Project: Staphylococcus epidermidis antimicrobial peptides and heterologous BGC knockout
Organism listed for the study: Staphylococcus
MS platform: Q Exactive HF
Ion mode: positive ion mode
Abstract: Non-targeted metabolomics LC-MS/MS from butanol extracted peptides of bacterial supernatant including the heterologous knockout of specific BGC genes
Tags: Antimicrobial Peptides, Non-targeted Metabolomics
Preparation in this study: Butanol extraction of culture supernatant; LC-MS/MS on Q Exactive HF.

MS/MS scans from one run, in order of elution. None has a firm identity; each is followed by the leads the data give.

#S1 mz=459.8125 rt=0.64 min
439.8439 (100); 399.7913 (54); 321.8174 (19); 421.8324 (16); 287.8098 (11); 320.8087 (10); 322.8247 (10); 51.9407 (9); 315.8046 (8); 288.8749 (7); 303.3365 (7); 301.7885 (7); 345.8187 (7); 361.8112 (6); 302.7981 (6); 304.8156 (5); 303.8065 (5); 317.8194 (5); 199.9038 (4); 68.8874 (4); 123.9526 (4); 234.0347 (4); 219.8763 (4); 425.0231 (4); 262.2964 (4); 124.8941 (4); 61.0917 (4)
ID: Reads as inorganic or metal-containing ion. (p = 0.80)

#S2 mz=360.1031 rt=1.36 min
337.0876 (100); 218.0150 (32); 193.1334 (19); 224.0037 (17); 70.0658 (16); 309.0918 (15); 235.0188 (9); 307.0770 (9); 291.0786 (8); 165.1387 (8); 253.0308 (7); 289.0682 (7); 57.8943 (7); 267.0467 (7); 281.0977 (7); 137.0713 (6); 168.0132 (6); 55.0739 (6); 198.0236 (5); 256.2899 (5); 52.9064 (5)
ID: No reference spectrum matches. No formula scored well. Small ions: 137.0713 C7H9N2O+, 70.0658 C4H8N+. Often a marker: 70.0658 (proline immonium); isomers are possible.

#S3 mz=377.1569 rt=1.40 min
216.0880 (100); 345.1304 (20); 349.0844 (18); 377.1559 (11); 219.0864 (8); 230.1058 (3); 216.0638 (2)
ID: [M+H]+ of C16H20N6O5, probably COC(=O)NC(CCc1c(C)nc2n(C)c3nc[nH]c3c(=O)n12)C(=O)OC. (p = 0.73).
Structure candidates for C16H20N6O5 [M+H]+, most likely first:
- COC(=O)NC(CCc1c(C)nc2n(C)c3nc[nH]c3c(=O)n12)C(=O)OC, p=73%
- none of these, p=27%

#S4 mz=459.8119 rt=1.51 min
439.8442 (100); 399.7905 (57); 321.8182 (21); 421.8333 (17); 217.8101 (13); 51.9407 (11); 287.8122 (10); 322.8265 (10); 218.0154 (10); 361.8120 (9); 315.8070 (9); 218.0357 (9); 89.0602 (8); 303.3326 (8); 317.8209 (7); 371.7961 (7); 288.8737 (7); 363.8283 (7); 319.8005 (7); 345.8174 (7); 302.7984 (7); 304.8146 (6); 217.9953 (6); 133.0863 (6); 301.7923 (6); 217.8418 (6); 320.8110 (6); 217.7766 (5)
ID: Reads as inorganic or metal-containing ion. (p = 0.80)

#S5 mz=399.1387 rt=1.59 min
399.1384 (100) [precursor]; 217.1227 (24); 217.0970 (10) [C12H13N2O2+]; 252.1716 (9); 303.3321 (7); 131.0495 (4) [C9H7O+]; 66.0903 (3)
ID: [M+Na]+ of C16H20N6O5; best candidate, uncertain: COC(=O)NC(CCc1c(C)nc2n(C)c3nc[nH]c3c(=O)n12)C(=O)OC. Another ion of the same compound would help confirm this. (p = 0.69)

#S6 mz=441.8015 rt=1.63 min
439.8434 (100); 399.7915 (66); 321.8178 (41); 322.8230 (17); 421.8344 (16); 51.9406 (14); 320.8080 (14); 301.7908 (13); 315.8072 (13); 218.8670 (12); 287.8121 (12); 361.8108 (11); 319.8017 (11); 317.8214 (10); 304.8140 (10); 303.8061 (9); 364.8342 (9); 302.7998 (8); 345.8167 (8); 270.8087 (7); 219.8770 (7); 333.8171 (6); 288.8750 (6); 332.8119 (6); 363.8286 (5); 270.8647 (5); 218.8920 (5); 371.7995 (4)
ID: Reads as inorganic or metal-containing ion. (p = 0.80)

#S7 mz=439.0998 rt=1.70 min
277.0472 (100) [C15H10NaO4+]; 439.0995 (20) [precursor]; 303.3238 (3); 66.0609 (3); 96.0639 (3)
ID: Ion C21H20NaO9+, likely [M+Na]+ of C21H20O9; structure open. (p = 0.83).
Structure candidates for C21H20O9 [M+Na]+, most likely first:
- Daidzin, O=c1c(-c2ccc(O)cc2)coc2cc(OC3OC(CO)C(O)C(O)C3O)ccc12, p=37%
- none of these, p=63%

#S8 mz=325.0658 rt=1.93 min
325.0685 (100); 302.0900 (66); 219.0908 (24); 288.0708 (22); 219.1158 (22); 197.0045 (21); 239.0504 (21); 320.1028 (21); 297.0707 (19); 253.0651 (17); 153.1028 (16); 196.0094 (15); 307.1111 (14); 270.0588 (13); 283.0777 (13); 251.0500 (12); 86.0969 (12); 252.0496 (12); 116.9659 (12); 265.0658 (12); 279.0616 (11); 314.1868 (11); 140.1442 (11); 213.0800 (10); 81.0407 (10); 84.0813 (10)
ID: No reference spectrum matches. No formula scored well. Losses from the precursor: CO to 297.0707, CH2O2 to 279.0616. Small ions: 86.0969 C5H12N+, 84.0813 C5H10N+. Often a marker: 86.0969 (leucine or isoleucine immonium); isomers are possible.

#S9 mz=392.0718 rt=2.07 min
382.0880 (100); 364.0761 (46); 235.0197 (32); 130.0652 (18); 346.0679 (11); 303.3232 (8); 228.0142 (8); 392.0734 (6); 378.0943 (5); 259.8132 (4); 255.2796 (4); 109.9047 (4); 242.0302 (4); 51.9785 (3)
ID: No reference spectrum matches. No formula scored well. Losses from the precursor: CH2O2 to 346.0679. Small ions: 130.0652 C9H8N+. Often a marker: 130.0652 (indole methylene); isomers are possible.

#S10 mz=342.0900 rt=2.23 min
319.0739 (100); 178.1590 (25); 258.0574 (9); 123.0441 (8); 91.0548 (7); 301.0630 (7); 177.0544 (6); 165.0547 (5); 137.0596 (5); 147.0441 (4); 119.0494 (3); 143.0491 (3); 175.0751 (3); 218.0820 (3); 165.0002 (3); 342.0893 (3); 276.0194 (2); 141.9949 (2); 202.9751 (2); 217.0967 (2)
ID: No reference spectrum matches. No formula scored well. Small ions: 123.0441 C7H7O2+, 91.0548 C7H7+.

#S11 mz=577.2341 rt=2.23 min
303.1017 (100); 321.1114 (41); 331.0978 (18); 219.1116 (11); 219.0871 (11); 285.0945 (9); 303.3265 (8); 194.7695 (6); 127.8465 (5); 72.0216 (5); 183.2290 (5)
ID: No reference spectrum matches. Ranked ion formulas (unconfirmed): C30H38N2NaO6S+, score 0.19.

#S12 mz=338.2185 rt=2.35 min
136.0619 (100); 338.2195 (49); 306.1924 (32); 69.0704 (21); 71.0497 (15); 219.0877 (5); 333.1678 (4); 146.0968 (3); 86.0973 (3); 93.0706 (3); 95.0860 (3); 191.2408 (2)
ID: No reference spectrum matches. Ranked ion formulas (unconfirmed): C16H28N5O3+, score 0.69. Top candidate: [M+H]+ of C16H27N5O3. If C16H28N5O3+: fragments: 306.1924 C15H24N5O2+, 136.0619 C5H6N5+, 71.0497 C4H7O+, 69.0704 C5H9+. Losses from the precursor: CH4O to 306.1924.

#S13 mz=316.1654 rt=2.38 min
298.1547 (100); 175.0865 (72) [C10H11N2O+]; 171.1126 (56) [C8H15N2O2+]; 316.1647 (48) [precursor]; 270.1599 (47) [C16H20N3O+ (CH2O2 lost)]; 157.0761 (42) [C10H9N2+]; 243.1492 (35) [C15H19N2O+ (C2H3NO2 lost)]; 158.0600 (32) [C10H8NO+]; 86.0969 (31) [C5H12N+]; 155.1178 (31) [C8H15N2O+]; 130.0653 (30) [C9H8N+]; 146.0601 (25) [C9H8NO+]; 183.1129 (24) [C9H15N2O2+]; 288.1711 (14) [C16H22N3O2+ (CO lost)]; 134.0599 (11) [C8H8NO+]; 121.0647 (9) [C8H9O+]; 132.0443 (6) [C8H6NO+]; 127.1233 (6) [C7H15N2+]; 69.0704 (5) [C5H9+]; 185.0709 (5) [C11H9N2O+]; 143.1180 (5) [C7H15N2O+]; 120.0810 (5) [C8H10N+]; 126.0915 (4) [C7H12NO+]; 87.0556 (4) [C3H7N2O+]; 270.1074 (4); 242.0930 (4); 94.0655 (3); 136.0613 (3)
ID: Tentatively CC(C)CC1NC(=O)C2CC3(O)c4ccccc4NC3N2C1=O or a related isomer (C17H21N3O3, [M+H]+). (p = 0.59).
Structure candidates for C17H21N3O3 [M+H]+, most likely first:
- CC(C)CC1NC(=O)C2CC3(O)c4ccccc4NC3N2C1=O, p=59%
- CCC(C)C1NC(=O)C2CC3(O)c4ccccc4NC3N2C1=O (in silico), p=8%
- none of these, p=33%

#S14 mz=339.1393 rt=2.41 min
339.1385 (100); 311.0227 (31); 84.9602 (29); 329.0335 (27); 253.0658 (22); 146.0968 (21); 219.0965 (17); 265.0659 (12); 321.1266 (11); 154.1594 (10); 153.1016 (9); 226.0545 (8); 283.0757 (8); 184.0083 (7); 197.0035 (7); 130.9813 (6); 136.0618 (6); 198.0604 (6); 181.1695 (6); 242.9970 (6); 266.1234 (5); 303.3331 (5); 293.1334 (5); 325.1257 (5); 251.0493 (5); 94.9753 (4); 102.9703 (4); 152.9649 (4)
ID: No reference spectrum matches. No formula scored well. Small ions: 154.1594 C10H20N+, 146.0968 C10H12N+, 136.0618 C5H6N5+. Often a marker: 136.0618 (protonated adenine); isomers are possible.

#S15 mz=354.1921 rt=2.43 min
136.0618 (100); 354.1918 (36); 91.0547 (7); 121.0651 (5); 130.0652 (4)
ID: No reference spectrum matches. Ranked ion formulas (unconfirmed): C19H24N5O2+, score 0.75. Top candidate: [M+H]+ of C19H23N5O2. If C19H24N5O2+: main product ions: 136.0618 C5H6N5+, 130.0652 C9H8N+, 121.0651 C8H9O+, 91.0547 C7H7+.

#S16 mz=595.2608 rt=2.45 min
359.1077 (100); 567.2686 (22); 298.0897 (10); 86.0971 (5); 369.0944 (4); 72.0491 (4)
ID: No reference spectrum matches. No formula scored well. Losses from the precursor: CO to 567.2686. Small ions: 86.0971 C5H12N+.

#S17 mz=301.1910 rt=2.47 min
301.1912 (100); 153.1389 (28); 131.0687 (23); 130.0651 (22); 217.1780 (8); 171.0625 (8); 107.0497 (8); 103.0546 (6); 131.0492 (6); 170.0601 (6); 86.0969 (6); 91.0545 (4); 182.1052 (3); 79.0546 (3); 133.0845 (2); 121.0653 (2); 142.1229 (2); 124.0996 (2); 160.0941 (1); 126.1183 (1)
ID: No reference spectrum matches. No formula scored well. Small ions: 153.1389 C9H17N2+, 142.1229 C8H16NO+, 131.0492 C9H7O+, 130.0651 C9H8N+, 121.0653 C8H9O+, 107.0497 C7H7O+, 103.0546 C8H7+, 91.0545 C7H7+, 86.0969 C5H12N+, 79.0546 C6H7+. Often a marker: 130.0651 (indole methylene), 86.0969 (leucine or isoleucine immonium); isomers are possible.

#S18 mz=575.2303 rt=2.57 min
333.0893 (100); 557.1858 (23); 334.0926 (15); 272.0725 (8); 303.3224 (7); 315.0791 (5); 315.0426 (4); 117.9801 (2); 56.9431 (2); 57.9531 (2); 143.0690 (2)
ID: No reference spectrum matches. No formula scored well.

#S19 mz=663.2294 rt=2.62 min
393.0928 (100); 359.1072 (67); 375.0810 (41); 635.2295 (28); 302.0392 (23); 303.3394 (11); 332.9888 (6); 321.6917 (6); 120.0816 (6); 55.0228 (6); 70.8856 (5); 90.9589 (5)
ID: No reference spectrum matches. Ranked ion formulas (unconfirmed): C33H35N4O11+, score 0.10. Small ions: 120.0816 C8H10N+.
